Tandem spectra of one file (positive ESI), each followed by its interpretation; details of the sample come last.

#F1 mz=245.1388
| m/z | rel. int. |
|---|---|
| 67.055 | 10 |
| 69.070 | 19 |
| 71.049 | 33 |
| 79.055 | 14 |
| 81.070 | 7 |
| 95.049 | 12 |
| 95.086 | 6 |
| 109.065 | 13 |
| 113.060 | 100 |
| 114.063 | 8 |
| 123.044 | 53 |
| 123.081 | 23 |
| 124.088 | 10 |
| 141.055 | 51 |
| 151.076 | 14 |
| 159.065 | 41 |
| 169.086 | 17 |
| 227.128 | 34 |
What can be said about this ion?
Likely formula C12H20O5 ([M+H]+, ion C12H21O5+). Estimated probability 0.87. Retention time: 3.1 min.
Annotated peaks: 67.055: C5H7+ (loss of C7H14O5); 69.070: C5H9+ (loss of C7H12O5); 71.049: C4H7O+ (loss of C8H14O4); 79.055: C6H7+ (loss of C6H14O5); 81.070: C6H9+ (loss of C6H12O5); 95.049: C6H7O+ (loss of C6H14O4); 95.086: C7H11+ (loss of C5H10O5); 109.065: C7H9O+ (loss of C5H12O4); 113.060: C6H9O2+ (loss of C6H12O3); 123.044: C7H7O2+ (loss of C5H14O3); 123.081: C8H11O+ (loss of C4H10O4); 141.055: C7H9O3+ (loss of C5H12O2); 151.076: C9H11O2+ (loss of C3H10O3); 159.065: C7H11O4+ (loss of C5H10O); 169.086: C9H13O3+ (loss of C3H8O2); 227.128: C12H19O4+ (loss of H2O)

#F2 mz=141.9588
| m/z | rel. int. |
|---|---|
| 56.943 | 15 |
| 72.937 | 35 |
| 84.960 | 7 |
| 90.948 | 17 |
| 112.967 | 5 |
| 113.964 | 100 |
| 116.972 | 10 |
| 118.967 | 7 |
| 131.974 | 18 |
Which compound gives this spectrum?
Reads as inorganic or metal-containing ion. Estimated probability 0.80. Retention time: 3.1 min.

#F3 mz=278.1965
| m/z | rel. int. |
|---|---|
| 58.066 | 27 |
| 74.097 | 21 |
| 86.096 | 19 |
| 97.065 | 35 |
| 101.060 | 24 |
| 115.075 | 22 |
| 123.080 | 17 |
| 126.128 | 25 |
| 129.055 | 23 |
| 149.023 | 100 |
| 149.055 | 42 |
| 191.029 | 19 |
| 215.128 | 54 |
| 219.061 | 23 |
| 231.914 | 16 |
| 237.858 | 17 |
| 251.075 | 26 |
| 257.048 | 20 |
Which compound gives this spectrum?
Tentative composition C13H28NO5+. Estimated probability 0.59. Retention time: 2.9 min.
Annotated peaks: 58.066: C3H8N+; 74.097: C4H12N+; 86.096: C5H12N+ (loss of C8H16O5); 97.065: C6H9O+ (loss of C7H19NO4); 101.060: C5H9O2+ (loss of C8H19NO3); 115.075: C6H11O2+ (loss of C7H17NO3); 123.080: C8H11O+ (loss of C5H17NO4); 126.128: C8H16N+ (loss of C5H12O5); 129.055: C6H9O3+ (loss of C7H19NO2); 215.128: C11H19O4+ (loss of C2H9NO)

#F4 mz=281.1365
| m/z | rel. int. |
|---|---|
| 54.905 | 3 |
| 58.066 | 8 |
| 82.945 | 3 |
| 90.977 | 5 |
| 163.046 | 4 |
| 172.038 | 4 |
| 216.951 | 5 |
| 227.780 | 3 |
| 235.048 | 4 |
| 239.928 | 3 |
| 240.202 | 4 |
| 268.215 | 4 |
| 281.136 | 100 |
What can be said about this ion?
Composition C13H22NaO5+; not identified further. Another ion of the same compound would help confirm this. Retention time: 3.1 min.

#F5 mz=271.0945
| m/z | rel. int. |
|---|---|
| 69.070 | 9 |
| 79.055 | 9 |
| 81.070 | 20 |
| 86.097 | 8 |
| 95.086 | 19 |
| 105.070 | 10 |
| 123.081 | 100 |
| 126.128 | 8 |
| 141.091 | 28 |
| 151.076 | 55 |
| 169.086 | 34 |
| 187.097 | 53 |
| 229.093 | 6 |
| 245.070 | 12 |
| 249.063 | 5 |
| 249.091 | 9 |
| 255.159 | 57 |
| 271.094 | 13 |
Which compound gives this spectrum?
Tentatively 8-(3-hydroxypropoxy)-8-oxooctanoic acid, O=C(O)CCCCCCC(=O)OCCCO or a related isomer (C11H20O5, [M+K]+). Another ion of the same compound would help confirm this. Estimated probability 0.50. Retention time: 2.9 min.
Annotated peaks: 69.070: C5H9+; 79.055: C6H7+ (loss of C5H13KO5); 81.070: C6H9+ (loss of C5H11KO5); 95.086: C7H11+ (loss of C4H9KO5); 105.070: C8H9+ (loss of C3H11KO5); 123.081: C8H11O+ (loss of C3H9KO4); 141.091: C8H13O2+ (loss of C3H7KO3); 151.076: C9H11O2+ (loss of C2H9KO3); 169.086: C9H13O3+ (loss of C2H7KO2); 187.097: C9H15O4+ (loss of C2H5KO); 271.094: C11H20KO5+ (precursor)

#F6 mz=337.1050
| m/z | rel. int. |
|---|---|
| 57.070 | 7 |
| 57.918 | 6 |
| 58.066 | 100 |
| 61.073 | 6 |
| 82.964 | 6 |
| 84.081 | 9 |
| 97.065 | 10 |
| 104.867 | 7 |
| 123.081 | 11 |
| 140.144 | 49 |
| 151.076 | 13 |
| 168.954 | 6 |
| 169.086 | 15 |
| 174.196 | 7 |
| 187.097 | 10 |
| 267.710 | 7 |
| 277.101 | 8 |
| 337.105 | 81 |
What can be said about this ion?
Tentative composition C18H18NaO5+. A better scan would help confirm this. Some main peaks are unassigned, so the spectrum may be mixed. Retention time: 2.9 min.

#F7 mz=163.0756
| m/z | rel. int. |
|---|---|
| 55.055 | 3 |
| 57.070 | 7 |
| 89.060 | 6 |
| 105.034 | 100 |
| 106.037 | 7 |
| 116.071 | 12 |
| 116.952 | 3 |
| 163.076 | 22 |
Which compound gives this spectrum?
Composition C10H11O2+; not identified further. A better scan would help confirm this. Estimated probability 0.95. Retention time: 3.0 min.
Annotated peaks: 105.034: C7H5O+ (loss of C3H6O); 163.076: C10H11O2+ (precursor)
Possible structures for C10H10O2 [M+H]+ (probability): 35% Benzoylacetone, CC(=O)CC(=O)c1ccccc1; 16% Allyl benzoate, C=CCOC(=O)c1ccccc1; 49% something else

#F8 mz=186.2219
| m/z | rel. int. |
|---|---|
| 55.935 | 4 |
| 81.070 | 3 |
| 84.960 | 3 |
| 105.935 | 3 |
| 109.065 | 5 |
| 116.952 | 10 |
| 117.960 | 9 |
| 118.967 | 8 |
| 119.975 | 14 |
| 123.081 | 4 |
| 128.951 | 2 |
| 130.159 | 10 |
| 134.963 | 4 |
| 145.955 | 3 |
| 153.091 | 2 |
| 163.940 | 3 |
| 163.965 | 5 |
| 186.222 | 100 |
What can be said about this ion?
Tentative composition C12H28N+. Retention time: 3.0 min.

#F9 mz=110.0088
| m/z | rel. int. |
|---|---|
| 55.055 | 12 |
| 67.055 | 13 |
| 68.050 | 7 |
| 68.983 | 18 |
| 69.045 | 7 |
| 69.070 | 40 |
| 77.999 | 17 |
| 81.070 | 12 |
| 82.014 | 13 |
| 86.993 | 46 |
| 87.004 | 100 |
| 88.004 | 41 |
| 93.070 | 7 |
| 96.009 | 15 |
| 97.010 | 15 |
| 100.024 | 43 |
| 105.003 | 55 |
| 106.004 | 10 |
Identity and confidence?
Reads as magnesium adduct ion (MgC3H4NO2+). A better scan would help confirm this. Estimated probability 0.94. Retention time: 2.8 min.

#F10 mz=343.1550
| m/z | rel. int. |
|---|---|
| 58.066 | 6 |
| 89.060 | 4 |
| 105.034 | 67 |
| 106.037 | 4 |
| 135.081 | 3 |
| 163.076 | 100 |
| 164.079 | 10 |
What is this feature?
Tentatively Di(propylene glycol) dibenzoate, CC(COCC(C)OC(=O)c1ccccc1)OC(=O)c1ccccc1 (C20H22O5, [M+H]+). Likely class: Benzene and substituted derivatives. Estimated probability 0.60. Retention time: 2.8 min.
Annotated peaks: 105.034: C7H5O+; 163.076: C10H11O2+ (loss of C10H12O3)
Possible structures for C20H22O5 [M+H]+ (probability): 60% Di(propylene glycol) dibenzoate, CC(COCC(C)OC(=O)c1ccccc1)OC(=O)c1ccccc1; 11% 2-(2-benzoyloxypropoxy)propyl benzoate, CC(COC(=O)c1ccccc1)OCC(C)OC(=O)c1ccccc1; 10% 3-(3-benzoyloxypropoxy)propyl benzoate, O=C(OCCCOCCCOC(=O)c1ccccc1)c1ccccc1; 9% 2-(1-benzoyloxypropan-2-yloxy)propyl benzoate, CC(COC(=O)c1ccccc1)OC(C)COC(=O)c1ccccc1; 10% something else

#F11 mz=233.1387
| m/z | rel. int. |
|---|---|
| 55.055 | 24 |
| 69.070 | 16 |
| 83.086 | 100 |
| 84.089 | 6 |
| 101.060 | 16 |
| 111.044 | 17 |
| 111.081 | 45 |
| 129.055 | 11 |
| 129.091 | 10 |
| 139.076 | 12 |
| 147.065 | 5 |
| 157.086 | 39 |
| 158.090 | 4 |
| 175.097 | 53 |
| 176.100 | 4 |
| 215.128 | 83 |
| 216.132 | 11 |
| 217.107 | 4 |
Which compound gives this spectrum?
Tentatively 8-(3-hydroxypropoxy)-8-oxooctanoic acid, O=C(O)CCCCCCC(=O)OCCCO or a related isomer (C11H20O5, [M+H]+). Estimated probability 0.52. Retention time: 2.9 min.
Annotated peaks: 55.055: C4H7+ (loss of C7H14O5); 69.070: C5H9+ (loss of C6H12O5); 83.086: C6H11+ (loss of C5H10O5); 101.060: C5H9O2+ (loss of C6H12O3); 111.044: C6H7O2+ (loss of C5H14O3); 111.081: C7H11O+ (loss of C4H10O4); 129.055: C6H9O3+ (loss of C5H12O2); 129.091: C7H13O2+ (loss of C4H8O3); 139.076: C8H11O2+ (loss of C3H10O3); 147.065: C6H11O4+ (loss of C5H10O); 157.086: C8H13O3+ (loss of C3H8O2); 175.097: C8H15O4+ (loss of C3H6O); 215.128: C11H19O4+ (loss of H2O); 217.107: C10H17O5+ (loss of CH4)
Possible structures for C11H20O5 [M+H]+ (probability): 38% 8-(3-hydroxypropoxy)-8-oxooctanoic acid, O=C(O)CCCCCCC(=O)OCCCO; 4% CC(O)COC(=O)CCCCCCC(=O)O (in silico); 58% something else

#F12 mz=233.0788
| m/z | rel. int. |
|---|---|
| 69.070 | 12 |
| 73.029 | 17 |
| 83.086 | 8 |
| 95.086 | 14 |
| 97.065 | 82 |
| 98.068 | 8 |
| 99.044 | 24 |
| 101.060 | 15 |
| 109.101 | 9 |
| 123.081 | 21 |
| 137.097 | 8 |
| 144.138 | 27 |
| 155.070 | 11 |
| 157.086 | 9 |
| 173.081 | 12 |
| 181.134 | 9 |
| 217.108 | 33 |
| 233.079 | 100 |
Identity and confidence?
Likely formula C11H14O4 ([M+Na]+, ion C11H14NaO4+). Another ion of the same compound would help confirm this. Estimated probability 0.90. Retention time: 3.0 min.
Annotated peaks: 69.070: C5H9+ (loss of C6H5NaO4); 73.029: C3H5O2+ (loss of C8H9NaO2); 83.086: C6H11+ (loss of C5H3NaO4); 95.086: C7H11+ (loss of C4H3NaO4); 97.065: C6H9O+ (loss of C5H5NaO3); 99.044: C5H7O2+ (loss of C6H7NaO2); 101.060: C5H9O2+ (loss of C6H5NaO2); 109.101: C8H13+ (loss of C3HNaO4); 123.081: C8H11O+ (loss of C3H3NaO3); 137.097: C9H13O+ (loss of C2HNaO3); 155.070: C8H11O3+ (loss of C3H3NaO); 157.086: C8H13O3+ (loss of C3HNaO); 173.081: C8H13O4+ (loss of C3HNa); 233.079: C11H14NaO4+ (precursor)

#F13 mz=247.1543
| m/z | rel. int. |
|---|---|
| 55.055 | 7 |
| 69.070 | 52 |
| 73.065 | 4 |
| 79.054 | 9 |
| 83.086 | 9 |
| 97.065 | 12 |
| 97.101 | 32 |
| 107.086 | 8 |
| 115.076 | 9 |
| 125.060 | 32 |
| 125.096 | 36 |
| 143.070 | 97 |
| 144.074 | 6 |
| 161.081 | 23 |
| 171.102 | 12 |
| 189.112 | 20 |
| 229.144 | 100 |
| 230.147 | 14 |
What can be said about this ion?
Tentatively 9-(3-hydroxypropoxy)-9-oxononanoic acid, O=C(O)CCCCCCCC(=O)OCCCO (C12H22O5, [M+H]+). Estimated probability 0.56. Retention time: 3.2 min.
Annotated peaks: 55.055: C4H7+ (loss of C8H16O5); 69.070: C5H9+ (loss of C7H14O5); 73.065: C4H9O+ (loss of C8H14O4); 79.054: C6H7+ (loss of C6H16O5); 83.086: C6H11+ (loss of C6H12O5); 97.065: C6H9O+ (loss of C6H14O4); 97.101: C7H13+ (loss of C5H10O5); 107.086: C8H11+ (loss of C4H12O5); 115.076: C6H11O2+ (loss of C6H12O3); 125.060: C7H9O2+ (loss of C5H14O3); 125.096: C8H13O+ (loss of C4H10O4); 143.070: C7H11O3+ (loss of C5H12O2); 161.081: C7H13O4+ (loss of C5H10O); 171.102: C9H15O3+ (loss of C3H8O2); 189.112: C9H17O4+ (loss of C3H6O); 229.144: C12H21O4+ (loss of H2O)
Possible structures for C12H22O5 [M+H]+ (probability): 56% 9-(3-hydroxypropoxy)-9-oxononanoic acid, O=C(O)CCCCCCCC(=O)OCCCO; 8% 7-(5-hydroxypentoxy)-7-oxoheptanoic acid, O=C(O)CCCCCC(=O)OCCCCCO; 4% 9-(2-hydroxypropoxy)-9-oxononanoic acid, CC(O)COC(=O)CCCCCCCC(=O)O; 32% something else

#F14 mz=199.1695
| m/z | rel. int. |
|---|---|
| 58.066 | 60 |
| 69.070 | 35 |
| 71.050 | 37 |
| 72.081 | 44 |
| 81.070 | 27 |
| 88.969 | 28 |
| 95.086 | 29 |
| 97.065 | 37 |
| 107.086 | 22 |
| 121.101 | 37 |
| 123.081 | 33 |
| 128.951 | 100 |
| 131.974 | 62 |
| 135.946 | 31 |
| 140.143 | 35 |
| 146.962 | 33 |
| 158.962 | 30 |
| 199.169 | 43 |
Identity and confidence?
Tentative composition C12H23O2+. Some main peaks are unassigned, so the spectrum may be mixed. Retention time: 3.1 min.

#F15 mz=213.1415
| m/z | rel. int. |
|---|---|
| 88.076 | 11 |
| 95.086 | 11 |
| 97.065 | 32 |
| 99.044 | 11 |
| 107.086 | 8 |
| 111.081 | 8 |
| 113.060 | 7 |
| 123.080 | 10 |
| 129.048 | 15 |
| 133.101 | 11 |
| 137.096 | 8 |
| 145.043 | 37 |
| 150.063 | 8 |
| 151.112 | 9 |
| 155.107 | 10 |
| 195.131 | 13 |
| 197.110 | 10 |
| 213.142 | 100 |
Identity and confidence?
Losses from the precursor: H2O to 195.131. Fragments with one fitting formula: 107.086 C8H11+, 95.086 C7H11+. Retention time: 3.1 min.

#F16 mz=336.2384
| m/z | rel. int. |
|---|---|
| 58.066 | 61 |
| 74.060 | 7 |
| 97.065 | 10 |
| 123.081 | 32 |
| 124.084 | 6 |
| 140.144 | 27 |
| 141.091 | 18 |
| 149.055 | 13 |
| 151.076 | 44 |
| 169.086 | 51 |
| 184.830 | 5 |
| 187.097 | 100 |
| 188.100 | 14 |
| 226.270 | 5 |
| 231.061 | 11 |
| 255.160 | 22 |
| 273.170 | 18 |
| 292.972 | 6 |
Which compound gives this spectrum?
Tentative composition C16H34NO6+. Estimated probability 0.86. Retention time: 2.9 min.
Annotated peaks: 97.065: C6H9O+; 123.081: C8H11O+; 141.091: C8H13O2+ (loss of C8H21NO4); 151.076: C9H11O2+ (loss of C7H23NO4); 169.086: C9H13O3+ (loss of C7H21NO3); 255.160: C14H23O4+ (loss of C2H11NO2); 273.170: C14H25O5+ (loss of C2H9NO)

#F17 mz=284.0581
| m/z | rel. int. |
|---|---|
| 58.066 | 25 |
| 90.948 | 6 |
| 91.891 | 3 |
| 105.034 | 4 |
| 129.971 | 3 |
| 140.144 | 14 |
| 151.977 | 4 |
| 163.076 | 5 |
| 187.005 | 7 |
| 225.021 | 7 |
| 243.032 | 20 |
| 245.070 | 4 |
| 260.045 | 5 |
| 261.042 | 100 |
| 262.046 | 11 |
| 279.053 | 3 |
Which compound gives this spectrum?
Fragments with one fitting formula: 58.066 C3H8N+. Retention time: 2.9 min.

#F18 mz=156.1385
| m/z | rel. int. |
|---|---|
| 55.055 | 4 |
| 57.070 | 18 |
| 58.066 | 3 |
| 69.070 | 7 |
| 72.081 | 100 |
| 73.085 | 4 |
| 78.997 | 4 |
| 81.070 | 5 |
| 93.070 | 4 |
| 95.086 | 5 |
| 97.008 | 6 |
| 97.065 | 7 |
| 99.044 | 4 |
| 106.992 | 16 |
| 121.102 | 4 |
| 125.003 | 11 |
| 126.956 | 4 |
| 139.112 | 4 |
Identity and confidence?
Likely formula C9H17NO ([M+H]+, ion C9H18NO+). Estimated probability 0.77. Retention time: 3.1 min.
Annotated peaks: 57.070: C4H9+ (loss of C5H9NO); 69.070: C5H9+ (loss of C4H9NO); 72.081: C4H10N+ (loss of C5H8O); 81.070: C6H9+ (loss of C3H9NO); 95.086: C7H11+ (loss of C2H7NO); 97.065: C6H9O+ (loss of C3H9N); 121.102: C9H13+ (loss of H2O + NH3); 139.112: C9H15O+ (loss of NH3)

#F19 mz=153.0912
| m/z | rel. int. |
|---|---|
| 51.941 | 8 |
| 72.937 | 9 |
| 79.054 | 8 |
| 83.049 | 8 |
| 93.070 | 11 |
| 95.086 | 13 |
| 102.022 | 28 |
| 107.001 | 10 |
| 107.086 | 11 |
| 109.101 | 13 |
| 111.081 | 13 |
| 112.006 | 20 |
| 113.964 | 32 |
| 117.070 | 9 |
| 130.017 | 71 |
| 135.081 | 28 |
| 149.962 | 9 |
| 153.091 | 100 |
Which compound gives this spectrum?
Likely formula C9H12O2 ([M+H]+, ion C9H13O2+). Retention time: 3.1 min.

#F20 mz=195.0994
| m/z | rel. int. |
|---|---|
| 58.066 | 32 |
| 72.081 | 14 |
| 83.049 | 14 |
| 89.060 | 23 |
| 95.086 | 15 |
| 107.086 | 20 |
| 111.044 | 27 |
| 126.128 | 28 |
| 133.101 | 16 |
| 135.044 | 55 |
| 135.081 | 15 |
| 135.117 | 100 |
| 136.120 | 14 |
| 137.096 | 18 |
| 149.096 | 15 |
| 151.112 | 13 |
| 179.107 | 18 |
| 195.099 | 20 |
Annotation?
Tentative composition C9H16NaO3+. Retention time: 2.9 min.

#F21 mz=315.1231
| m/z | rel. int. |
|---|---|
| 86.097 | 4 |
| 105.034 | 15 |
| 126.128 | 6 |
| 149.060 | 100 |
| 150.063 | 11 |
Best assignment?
[M+H]+ of C18H18O5, probably Diethylene glycol dibenzoate, O=C(OCCOCCOC(=O)c1ccccc1)c1ccccc1. Estimated probability 0.84. Retention time: 3.0 min.
Annotated peaks: 105.034: C7H5O+ benzoyl; 149.060: C9H9O2+ (*CCOC(=O)c1ccccc1)
Possible structures for C18H18O5 [M+H]+ (probability): 84% Diethylene glycol dibenzoate, O=C(OCCOCCOC(=O)c1ccccc1)c1ccccc1; 16% something else

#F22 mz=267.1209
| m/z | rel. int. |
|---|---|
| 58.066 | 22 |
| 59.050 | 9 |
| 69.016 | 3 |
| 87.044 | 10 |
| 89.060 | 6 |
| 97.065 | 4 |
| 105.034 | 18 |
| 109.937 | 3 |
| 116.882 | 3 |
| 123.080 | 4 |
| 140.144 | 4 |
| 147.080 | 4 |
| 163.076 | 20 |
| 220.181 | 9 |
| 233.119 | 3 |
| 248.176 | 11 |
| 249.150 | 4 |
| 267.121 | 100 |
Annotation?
Tentative composition C12H20NaO5+. Another ion of the same compound would help confirm this. Estimated probability 0.62. Retention time: 3.1 min.
Annotated peaks: 59.050: C3H7O+; 87.044: C4H7O2+ (loss of C8H13NaO3); 89.060: C4H9O2+ (loss of C8H11NaO3); 97.065: C6H9O+ (loss of C6H11NaO4); 105.034: C7H5O+ (loss of C5H15NaO4); 123.080: C8H11O+ (loss of C4H9NaO4); 147.080: C10H11O+ (loss of C2H9NaO4); 163.076: C10H11O2+ (loss of C2H9NaO3); 267.121: C12H20NaO5+ (precursor)

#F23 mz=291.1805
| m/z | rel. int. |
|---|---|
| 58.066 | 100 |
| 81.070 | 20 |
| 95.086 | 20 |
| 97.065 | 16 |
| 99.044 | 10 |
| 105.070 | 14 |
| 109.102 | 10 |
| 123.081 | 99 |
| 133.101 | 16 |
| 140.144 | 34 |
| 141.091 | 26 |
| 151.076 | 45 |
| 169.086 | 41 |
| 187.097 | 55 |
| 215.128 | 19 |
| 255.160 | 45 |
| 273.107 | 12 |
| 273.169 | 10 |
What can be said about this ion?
Likely formula C14H26O6 ([M+H]+, ion C14H27O6+). Estimated probability 0.92. Retention time: 3.0 min.
Annotated peaks: 81.070: C6H9+; 95.086: C7H11+ (loss of C7H16O6); 97.065: C6H9O+ (loss of C8H18O5); 99.044: C5H7O2+ (loss of C9H20O4); 105.070: C8H9+ (loss of C6H18O6); 109.102: C8H13+ (loss of C6H14O6); 123.081: C8H11O+ (loss of C6H16O5); 133.101: C10H13+ (loss of C4H14O6); 141.091: C8H13O2+ (loss of C6H14O4); 151.076: C9H11O2+ (loss of C5H16O4); 187.097: C9H15O4+ (loss of C5H12O2); 215.128: C11H19O4+ (loss of C3H8O2); 255.160: C14H23O4+ (loss of 2 H2O); 273.169: C14H25O5+ (loss of H2O)

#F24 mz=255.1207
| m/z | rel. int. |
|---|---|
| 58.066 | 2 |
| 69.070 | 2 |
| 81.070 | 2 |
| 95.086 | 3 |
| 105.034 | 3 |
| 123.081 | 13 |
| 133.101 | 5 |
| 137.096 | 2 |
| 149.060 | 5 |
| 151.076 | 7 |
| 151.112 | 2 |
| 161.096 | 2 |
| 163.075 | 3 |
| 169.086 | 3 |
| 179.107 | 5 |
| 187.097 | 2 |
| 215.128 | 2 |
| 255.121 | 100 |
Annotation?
Tentatively 8-(3-hydroxypropoxy)-8-oxooctanoic acid, O=C(O)CCCCCCC(=O)OCCCO or a related isomer (C11H20O5, [M+Na]+). Another ion of the same compound would help confirm this. Estimated probability 0.52. Retention time: 2.9 min.
Annotated peaks: 69.070: C5H9+ (loss of C6H11NaO5); 81.070: C6H9+ (loss of C5H11NaO5); 95.086: C7H11+ (loss of C4H9NaO5); 105.034: C7H5O+ (loss of C4H15NaO4); 123.081: C8H11O+ (loss of C3H9NaO4); 133.101: C10H13+ (loss of CH7NaO5); 137.096: C9H13O+ (loss of C2H7NaO4); 149.060: C9H9O2+ (loss of C2H11NaO3); 151.076: C9H11O2+ (loss of C2H9NaO3); 151.112: C10H15O+ (loss of CH5NaO4); 161.096: C11H13O+ (loss of H7NaO4); 163.075: C10H11O2+ (loss of CH9NaO3); 169.086: C9H13O3+ (loss of C2H7NaO2); 179.107: C11H15O2+ (loss of H5NaO3); 187.097: C9H15O4+ (loss of C2H5NaO); 215.128: C11H19O4+ (loss of HNaO); 255.121: C11H20NaO5+ (precursor)

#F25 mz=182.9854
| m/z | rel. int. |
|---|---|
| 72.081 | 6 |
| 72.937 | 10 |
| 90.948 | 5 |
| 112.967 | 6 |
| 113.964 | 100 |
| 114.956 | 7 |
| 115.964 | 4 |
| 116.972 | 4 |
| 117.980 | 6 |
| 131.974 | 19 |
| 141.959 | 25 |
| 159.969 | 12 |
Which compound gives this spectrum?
Reads as inorganic or metal-containing ion. Estimated probability 0.80. Retention time: 3.1 min.

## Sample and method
Organism: Mus musculus
Mass spectrometer: Q Exactive
Study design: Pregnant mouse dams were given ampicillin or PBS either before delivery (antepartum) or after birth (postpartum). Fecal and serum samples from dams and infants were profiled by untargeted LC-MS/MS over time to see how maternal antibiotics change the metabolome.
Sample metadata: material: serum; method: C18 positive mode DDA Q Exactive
Study: Maternal Infant Mouse Antibiotics
